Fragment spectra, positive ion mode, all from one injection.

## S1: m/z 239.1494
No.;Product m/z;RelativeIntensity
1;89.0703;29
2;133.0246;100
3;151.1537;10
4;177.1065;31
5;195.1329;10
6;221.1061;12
The ion is C10H23O6+. This scan alone may not settle the call. Some main peaks are unassigned, so the spectrum may be mixed. Observed at 146 s.

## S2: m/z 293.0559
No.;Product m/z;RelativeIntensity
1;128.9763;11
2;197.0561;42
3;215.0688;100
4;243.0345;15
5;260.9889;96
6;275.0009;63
Best ion formula, uncertain: C7H19O8P2+. This ion alone may not settle the call. Some main peaks are unassigned, so the spectrum may be mixed. Observed at 150 s.

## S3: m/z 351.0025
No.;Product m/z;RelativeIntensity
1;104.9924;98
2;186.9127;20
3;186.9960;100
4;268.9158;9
Reads as salt cluster ion (C8H12O8Na5+). Observed at 151 s.

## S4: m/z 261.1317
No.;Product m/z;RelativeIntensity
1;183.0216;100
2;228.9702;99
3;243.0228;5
Best ion formula, uncertain: C10H22NaO6+. This ion alone may not settle the call. Some main peaks are unassigned, so the spectrum may be mixed. Observed at 152 s.

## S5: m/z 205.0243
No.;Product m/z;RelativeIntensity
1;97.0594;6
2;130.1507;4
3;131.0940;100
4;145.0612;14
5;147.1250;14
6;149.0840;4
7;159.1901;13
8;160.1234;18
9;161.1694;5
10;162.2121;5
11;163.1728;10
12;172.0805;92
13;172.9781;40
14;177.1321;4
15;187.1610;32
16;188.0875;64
No confident formula. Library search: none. Observed at 155 s.

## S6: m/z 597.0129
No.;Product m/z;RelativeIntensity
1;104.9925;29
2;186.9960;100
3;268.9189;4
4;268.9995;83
Reads as salt cluster ion (C14H21O14Na8+). Observed at 159 s.

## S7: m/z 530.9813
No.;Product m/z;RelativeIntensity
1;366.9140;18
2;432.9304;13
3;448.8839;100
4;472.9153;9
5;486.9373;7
Likely inorganic or metal-containing ion. Observed at 160 s.

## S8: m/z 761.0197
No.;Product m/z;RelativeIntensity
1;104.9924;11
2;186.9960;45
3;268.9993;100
Reads as salt cluster ion (C18H27O18Na10+). Observed at 162 s.

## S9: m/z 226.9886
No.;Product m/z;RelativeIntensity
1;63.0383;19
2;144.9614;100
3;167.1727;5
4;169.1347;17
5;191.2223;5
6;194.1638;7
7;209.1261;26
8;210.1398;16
Reads as salt cluster ion (C4H7O5Na4+). This scan alone may not settle the call. Observed at 167 s.

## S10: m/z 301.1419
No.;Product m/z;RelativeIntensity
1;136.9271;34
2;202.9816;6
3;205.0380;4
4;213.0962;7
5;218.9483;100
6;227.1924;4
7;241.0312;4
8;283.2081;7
Best ion formula, uncertain: C16H22NaO4+. This scan alone may not settle the call. Observed at 168 s.

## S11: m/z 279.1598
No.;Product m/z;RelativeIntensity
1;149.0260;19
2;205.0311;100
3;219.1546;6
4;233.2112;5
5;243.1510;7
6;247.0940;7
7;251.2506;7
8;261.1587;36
The ion is C16H23O4+. This scan alone may not settle the call. Some main peaks are unassigned, so the spectrum may be mixed. Observed at 175 s.

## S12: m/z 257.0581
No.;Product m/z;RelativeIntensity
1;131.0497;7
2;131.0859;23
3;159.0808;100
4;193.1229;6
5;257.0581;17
Losses from the precursor: H3PO4 to 159.0808. Low-mass fragments fit 131.0859 C10H11+. Tentative formulas, best first: C11H14O5P+, score 0.41; C12H14ClO4+, score 0.16. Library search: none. Observed at 180 s.

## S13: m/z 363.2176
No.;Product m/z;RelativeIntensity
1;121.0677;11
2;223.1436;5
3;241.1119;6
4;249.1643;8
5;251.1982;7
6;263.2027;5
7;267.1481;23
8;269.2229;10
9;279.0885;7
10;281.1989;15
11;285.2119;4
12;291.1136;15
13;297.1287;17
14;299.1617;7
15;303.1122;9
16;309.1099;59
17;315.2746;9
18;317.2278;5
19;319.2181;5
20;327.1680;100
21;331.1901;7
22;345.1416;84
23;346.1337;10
The ion is C21H31O5+. This scan alone may not settle the call. Some main peaks are unassigned, so the spectrum may be mixed. Observed at 182 s.

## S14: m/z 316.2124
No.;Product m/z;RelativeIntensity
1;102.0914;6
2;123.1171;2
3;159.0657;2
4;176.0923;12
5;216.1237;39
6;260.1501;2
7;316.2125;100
Tentatively COC(=O)CCC(=O)OCCN1C(C)(C)CC(O)CC1(C)C (C16H29NO5, [M+H]+). Observed at 186 s.
Peaks:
- 102.0914 C5H12NO+
- 123.1171 C9H15+ (C7H15NO5 lost)
- 159.0657 C7H11O4+ (C9H19NO lost)
- 176.0923 C7H14NO4+ (C9H16O lost)
- 216.1237 C10H18NO4+ (C6H12O lost)
- 260.1501 C12H22NO5+ (C4H8 lost)
- 316.2125 precursor
Candidates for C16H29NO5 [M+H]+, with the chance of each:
- COC(=O)CCC(=O)OCCN1C(C)(C)CC(O)CC1(C)C, p=64%
- C=C(CC(=O)OC)OOCCN1C(C)(C)CC(O)CC1(C)C, p=6%
- COC(=O)CCC(=O)OCCN1C(C)(C)CCC(O)C1(C)C, p=3%
- other, p=27%

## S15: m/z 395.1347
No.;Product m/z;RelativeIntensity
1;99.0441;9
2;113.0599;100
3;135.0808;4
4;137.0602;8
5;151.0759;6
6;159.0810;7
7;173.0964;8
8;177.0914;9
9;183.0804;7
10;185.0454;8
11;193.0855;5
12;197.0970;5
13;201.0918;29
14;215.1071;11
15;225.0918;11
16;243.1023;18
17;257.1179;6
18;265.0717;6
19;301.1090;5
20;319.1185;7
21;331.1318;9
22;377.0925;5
Tentative formulas, best first: C19H23O9+, score 0.85. Under C19H23O9+: peaks explained: 319.1185 C17H19O6+, 265.0717 C13H13O6+, 257.1179 C16H17O3+, 243.1023 C15H15O3+, 225.0918 C15H13O2+, 215.1071 C14H15O2+, 201.0918 C13H13O2+, 197.0970 C14H13O+, 193.0855 C11H13O3+, 185.0454 C8H9O5+, 183.0804 C13H11O+, 177.0914 C11H13O2+, 173.0964 C12H13O+, 159.0810 C11H11O+, 151.0759 C9H11O2+, 137.0602 C8H9O2+, 135.0808 C9H11O+, 113.0599 C6H9O2+, 99.0441 C5H7O2+. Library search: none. Observed at 195 s.

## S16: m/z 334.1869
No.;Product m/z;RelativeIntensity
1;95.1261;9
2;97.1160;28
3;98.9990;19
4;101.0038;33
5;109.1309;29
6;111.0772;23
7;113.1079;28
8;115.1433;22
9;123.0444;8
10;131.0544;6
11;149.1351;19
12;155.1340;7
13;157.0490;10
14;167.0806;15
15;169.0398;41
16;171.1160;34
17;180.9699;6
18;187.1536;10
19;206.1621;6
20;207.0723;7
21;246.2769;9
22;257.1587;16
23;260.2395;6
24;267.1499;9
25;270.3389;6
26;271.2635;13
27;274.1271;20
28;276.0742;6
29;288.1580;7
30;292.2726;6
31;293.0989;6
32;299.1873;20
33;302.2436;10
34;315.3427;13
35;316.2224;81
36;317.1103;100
The ion is C15H28NO7+. This scan alone may not settle the call. Some main peaks are unassigned, so the spectrum may be mixed. Observed at 207 s.

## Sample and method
Organism: Homo sapiens
MS platform: LTQ Velos ETD
Sample: material: cerebrospinal fluid; method: lipidomics LC-MS/MS positive mode; clinical group: reference population (no known metabolic disease)
Dataset: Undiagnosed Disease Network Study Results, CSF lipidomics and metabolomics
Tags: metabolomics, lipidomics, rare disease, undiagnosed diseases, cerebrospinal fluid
